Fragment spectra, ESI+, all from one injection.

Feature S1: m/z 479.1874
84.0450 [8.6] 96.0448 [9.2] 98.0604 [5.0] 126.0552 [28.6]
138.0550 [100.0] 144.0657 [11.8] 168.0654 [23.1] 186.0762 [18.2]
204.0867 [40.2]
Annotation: Peaks explained: 204.0867 C8H14NO5+, 138.0550 C7H8NO2+. Likely (NAG)(NAM)-None, CC(=O)NC1C(OC2C(CO)OC(O)C(NC(C)=O)C2OC(C)C(=O)O)OC(CO)C(O)C1O or a close isomer (C19H32N2O13, [M+H-H2O]+). It comes off at 232 s.
Possible structures (probability): (NAG)(NAM)-None, CC(=O)NC1C(OC2C(CO)OC(O)C(NC(C)=O)C2OC(C)C(=O)O)OC(CO)C(O)C1O as [M+H-H2O]+ (0.26); (NAG)(anNAM)-None, CC(=O)NC1C(OC2C3COC(O3)C(NC(C)=O)C2OC(C)C(=O)O)OC(CO)C(O)C1O as [M+H]+ (0.07); beta-MurNAc-(1->4)-GlcpNAc, CC(=O)NC1C(O)OC(CO)C(OC2OC(CO)C(O)C(OC(C)C(=O)O)C2NC(C)=O)C1O as [M+H-H2O]+ (0.07); CC(=O)NC1C(OC(=O)C(C)OC2C(O)C(CO)OC(O)C2NC(C)=O)OC(CO)C(O)C1O as [M+H-H2O]+ (0.03); none of these (0.57)

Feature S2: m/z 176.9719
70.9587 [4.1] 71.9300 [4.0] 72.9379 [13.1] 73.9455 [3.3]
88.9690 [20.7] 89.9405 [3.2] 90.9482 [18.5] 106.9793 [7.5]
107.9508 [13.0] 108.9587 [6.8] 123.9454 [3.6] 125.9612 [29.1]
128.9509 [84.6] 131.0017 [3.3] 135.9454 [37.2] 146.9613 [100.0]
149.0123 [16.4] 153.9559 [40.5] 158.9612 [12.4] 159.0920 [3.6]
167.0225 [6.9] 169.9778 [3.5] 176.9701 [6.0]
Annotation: Reads as inorganic or metal-containing ion. It comes off at 228 s.

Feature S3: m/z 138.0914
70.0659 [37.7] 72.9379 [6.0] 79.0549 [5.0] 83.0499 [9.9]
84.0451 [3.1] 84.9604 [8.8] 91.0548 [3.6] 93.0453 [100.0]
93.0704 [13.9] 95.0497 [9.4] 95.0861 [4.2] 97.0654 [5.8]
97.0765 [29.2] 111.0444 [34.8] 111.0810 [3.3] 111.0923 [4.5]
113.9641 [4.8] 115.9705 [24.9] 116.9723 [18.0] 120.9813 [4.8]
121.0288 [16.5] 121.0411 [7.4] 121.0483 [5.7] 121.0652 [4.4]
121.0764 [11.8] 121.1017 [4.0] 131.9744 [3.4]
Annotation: Losses from the precursor: CH3NO to 93.0704. Main product ions: 93.0704 C7H9+, 70.0659 C4H8N+. Ion formula probably C8H12NO+. Much of the strong signal is not assigned to this ion. It comes off at 224 s.

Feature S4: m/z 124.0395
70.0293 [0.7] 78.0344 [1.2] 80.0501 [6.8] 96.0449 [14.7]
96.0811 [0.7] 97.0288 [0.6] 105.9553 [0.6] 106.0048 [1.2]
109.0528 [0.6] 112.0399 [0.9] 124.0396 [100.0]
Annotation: Losses from the precursor: CO to 96.0449, CO2 to 80.0501. Fragment formulas: 96.0449 C5H6NO+, 80.0501 C5H6N+, 78.0344 C5H4N+. Likely nicotinic acid, O=C(O)c1cccnc1 or a close isomer (C6H5NO2, [M+H]+). Likely class: Pyridines and derivatives. It comes off at 218 s.
Possible structures for C6H5NO2 [M+H]+ (probability): nicotinic acid, O=C(O)c1cccnc1 (0.23); Isonicotinic acid, O=C(O)c1ccncc1 (0.07); 1,4-dihydrofuro[3,4-b]pyrrol-6-one, O=C1OCc2cc[nH]c21 (0.03); none of these (0.67)

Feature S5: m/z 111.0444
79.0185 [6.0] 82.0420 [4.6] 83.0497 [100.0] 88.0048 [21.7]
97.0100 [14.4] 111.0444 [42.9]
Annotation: Losses from the precursor: CO to 83.0497. Peaks explained: 83.0497 C5H7O+, 79.0185 C5H3O+. Ion formula probably C6H7O2+. It comes off at 235 s.
Possible structures for C6H6O2 [M+H]+ (probability): Catechol, Oc1ccccc1O (0.15); Resorcinol, Oc1cccc(O)c1 (0.05); methyl (E)-pent-2-en-4-ynoate, C#CC=CC(=O)OC (0.04); none of these (0.76)

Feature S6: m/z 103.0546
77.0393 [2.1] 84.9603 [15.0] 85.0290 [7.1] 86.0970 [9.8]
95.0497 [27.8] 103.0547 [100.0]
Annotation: Unassigned. It comes off at 222 s.

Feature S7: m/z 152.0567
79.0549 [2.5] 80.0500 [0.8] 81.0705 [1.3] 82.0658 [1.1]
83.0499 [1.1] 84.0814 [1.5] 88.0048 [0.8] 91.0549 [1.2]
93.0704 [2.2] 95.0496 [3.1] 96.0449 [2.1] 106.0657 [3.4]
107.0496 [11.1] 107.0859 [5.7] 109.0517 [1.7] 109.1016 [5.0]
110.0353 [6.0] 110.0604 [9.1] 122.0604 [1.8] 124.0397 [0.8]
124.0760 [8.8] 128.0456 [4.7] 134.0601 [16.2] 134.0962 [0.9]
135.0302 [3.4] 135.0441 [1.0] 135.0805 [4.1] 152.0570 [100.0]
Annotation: Losses from the precursor: NH3 to 135.0302, HNCO to 109.0517. Main product ions: 135.0302 C5H3N4O+, 110.0353 C4H4N3O+. Composition C5H6N5O+; not identified further. It comes off at 235 s.

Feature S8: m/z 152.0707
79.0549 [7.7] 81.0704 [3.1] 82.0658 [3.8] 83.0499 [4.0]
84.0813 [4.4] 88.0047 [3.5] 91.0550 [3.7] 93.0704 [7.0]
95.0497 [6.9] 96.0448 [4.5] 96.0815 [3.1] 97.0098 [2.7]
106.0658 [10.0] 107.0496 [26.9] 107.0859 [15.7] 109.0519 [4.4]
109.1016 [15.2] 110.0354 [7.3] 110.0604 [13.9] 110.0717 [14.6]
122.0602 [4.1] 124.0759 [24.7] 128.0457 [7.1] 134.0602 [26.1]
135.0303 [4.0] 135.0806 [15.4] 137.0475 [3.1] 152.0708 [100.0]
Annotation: Losses from the precursor: H2O to 134.0602, CO to 124.0759, C2H2O to 110.0604, CH3NO to 107.0496. Main product ions: 134.0602 C8H8NO+, 124.0759 C7H10NO+, 110.0604 C6H8NO+, 107.0496 C7H7O+. C8H10NO2+; most likely C8H9NO2 as [M+H]+. No structure assigned. It comes off at 223 s.

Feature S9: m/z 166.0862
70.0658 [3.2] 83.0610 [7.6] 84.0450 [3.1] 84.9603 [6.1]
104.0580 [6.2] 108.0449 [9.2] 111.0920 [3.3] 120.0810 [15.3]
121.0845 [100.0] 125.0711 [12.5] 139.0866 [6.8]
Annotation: Losses from the precursor: CH2O2 to 120.0810. Fragments: 120.0810 C8H10N+, 108.0449 C6H6NO+. C9H12NO2+; most likely C9H11NO2 as [M+H]+. No structure assigned. Much of the strong signal is not assigned to this ion. It comes off at 234 s.

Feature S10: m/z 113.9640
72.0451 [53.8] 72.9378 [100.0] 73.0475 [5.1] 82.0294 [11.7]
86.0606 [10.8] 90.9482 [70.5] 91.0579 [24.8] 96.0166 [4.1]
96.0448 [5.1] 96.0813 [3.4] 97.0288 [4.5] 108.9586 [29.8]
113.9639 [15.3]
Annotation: Reads as inorganic or metal-containing ion. It comes off at 221 s.

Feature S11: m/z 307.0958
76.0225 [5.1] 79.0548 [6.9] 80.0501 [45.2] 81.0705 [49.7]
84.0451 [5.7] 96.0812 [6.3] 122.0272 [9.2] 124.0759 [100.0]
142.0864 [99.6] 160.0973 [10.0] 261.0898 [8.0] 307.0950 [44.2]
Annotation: Fragment formulas: 160.0973 C7H14NO3+, 142.0864 C7H12NO2+, 124.0759 C7H10NO+, 122.0272 C3H8NO2S+, 81.0705 C6H9+, 80.0501 C5H6N+. C11H19N2O6S+; most likely C11H18N2O6S as [M+H]+. No structure assigned. It comes off at 232 s.

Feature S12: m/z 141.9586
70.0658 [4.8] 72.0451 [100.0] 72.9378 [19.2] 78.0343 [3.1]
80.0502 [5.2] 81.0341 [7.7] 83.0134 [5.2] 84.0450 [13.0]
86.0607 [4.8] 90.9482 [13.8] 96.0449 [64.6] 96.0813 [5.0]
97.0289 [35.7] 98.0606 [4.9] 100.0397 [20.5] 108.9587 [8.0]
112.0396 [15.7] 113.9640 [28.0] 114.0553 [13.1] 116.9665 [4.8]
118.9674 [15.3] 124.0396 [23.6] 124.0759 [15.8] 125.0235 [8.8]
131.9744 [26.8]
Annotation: Reads as inorganic or metal-containing ion. A better scan would help confirm this. It comes off at 224 s.

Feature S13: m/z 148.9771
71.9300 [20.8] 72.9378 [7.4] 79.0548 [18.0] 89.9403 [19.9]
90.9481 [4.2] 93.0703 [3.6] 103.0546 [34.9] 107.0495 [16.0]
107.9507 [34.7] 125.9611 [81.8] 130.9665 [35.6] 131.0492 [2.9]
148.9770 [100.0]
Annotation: Reads as iron adduct ion (FeC2H7NO3+). It comes off at 220 s.

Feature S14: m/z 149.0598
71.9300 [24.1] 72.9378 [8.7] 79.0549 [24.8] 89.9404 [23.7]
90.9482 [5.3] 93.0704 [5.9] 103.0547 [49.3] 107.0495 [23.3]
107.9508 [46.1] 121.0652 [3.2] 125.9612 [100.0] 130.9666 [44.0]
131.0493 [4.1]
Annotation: Losses from the precursor: C2H2O to 107.0495, CH2O2 to 103.0547. Fragments: 131.0493 C9H7O+, 107.0495 C7H7O+, 103.0547 C8H7+, 93.0704 C7H9+, 79.0549 C6H7+. C9H9O2+; most likely C9H8O2 as [M+H]+. No structure assigned. Much of the strong signal is not assigned to this ion. It comes off at 222 s.

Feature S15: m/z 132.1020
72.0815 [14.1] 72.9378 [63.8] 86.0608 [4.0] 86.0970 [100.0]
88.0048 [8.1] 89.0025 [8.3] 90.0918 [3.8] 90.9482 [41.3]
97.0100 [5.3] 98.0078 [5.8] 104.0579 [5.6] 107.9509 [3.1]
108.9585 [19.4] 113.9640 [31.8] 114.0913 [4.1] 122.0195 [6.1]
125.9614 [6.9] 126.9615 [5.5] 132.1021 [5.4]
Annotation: Losses from the precursor: CH2O2 to 86.0970, C2H4O2 to 72.0815. Fragments: 86.0970 C5H12N+, 72.0815 C4H10N+. Tentatively Leucine, CC(C)CC(N)C(=O)O or a related isomer (C6H13NO2, [M+H]+). Much of the strong signal is not assigned to this ion. It comes off at 231 s.

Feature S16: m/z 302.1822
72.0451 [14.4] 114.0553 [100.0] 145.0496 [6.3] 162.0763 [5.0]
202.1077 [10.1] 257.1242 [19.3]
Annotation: Losses from the precursor: C2H7N to 257.1242. C12H24N5O4+; most likely C12H23N5O4 as [M+H]+. No structure assigned. Likely class: Carboxylic acids and derivatives. A better scan would help confirm this. It comes off at 232 s.

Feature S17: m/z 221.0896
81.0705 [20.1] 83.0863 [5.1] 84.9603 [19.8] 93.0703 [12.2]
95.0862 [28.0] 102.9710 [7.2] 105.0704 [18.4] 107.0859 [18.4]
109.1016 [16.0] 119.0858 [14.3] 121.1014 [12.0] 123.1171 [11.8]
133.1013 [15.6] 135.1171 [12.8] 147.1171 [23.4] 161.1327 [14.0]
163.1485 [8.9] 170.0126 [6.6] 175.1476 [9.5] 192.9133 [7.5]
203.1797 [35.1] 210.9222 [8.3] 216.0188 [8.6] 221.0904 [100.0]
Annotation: Composition C9H14N2NaO3+; not identified further. Another ion of the same compound would help confirm this. It comes off at 229 s.

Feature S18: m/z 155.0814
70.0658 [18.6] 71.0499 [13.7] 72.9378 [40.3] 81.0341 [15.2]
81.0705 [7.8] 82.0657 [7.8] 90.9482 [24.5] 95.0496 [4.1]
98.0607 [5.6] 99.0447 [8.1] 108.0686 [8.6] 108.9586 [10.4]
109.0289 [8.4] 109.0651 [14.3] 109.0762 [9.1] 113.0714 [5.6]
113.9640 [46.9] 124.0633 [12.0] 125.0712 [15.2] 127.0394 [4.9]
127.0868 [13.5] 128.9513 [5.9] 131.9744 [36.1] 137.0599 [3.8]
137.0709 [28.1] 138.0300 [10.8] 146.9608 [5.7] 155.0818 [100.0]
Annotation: Losses from the precursor: H2O to 137.0709, CO to 127.0868, CH2O to 125.0712, CH2O2 to 109.0762. Main product ions: 137.0709 C7H9N2O+, 125.0712 C6H9N2O+, 70.0658 C4H8N+. C7H11N2O2+; most likely C7H10N2O2 as [M+H]+. No structure assigned. It comes off at 228 s.

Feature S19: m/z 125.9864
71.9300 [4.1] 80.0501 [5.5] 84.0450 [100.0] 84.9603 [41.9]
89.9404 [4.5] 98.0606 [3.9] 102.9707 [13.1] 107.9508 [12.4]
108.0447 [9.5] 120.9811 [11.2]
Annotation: Reads as inorganic or metal-containing ion. A better scan would help confirm this. It comes off at 217 s.

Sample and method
Species: Streptomyces scabies
Mass spectrometer: Q Exactive
Extract: methanol
Medium: YMS
Genotype: wild type
Title: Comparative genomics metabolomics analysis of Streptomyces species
